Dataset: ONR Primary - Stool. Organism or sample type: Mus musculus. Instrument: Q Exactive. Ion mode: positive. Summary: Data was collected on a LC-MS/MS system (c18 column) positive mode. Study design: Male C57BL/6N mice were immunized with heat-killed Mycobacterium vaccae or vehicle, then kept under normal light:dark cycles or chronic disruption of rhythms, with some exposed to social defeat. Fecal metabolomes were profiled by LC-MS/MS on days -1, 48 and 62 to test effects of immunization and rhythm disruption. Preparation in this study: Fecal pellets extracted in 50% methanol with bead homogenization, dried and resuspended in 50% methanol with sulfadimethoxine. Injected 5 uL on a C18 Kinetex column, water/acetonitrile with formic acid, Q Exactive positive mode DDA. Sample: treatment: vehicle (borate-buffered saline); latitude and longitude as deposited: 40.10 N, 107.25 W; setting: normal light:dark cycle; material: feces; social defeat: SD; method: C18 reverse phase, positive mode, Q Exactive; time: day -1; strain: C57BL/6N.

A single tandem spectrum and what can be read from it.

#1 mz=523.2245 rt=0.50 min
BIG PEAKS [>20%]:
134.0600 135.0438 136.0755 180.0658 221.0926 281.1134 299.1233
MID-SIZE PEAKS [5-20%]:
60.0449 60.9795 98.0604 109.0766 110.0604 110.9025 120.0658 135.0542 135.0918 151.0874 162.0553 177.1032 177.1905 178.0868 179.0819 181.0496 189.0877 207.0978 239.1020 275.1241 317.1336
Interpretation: By mass alone: 136.0755 C8H10NO+, 135.0918 C8H11N2+, 120.0658 C4H10NO3+, 110.0604 C6H8NO+, 109.0766 C6H9N2+, 98.0604 C5H8NO+, 60.0449 C2H6NO+. Formula candidates: C20H35N4O12+ 0.31.
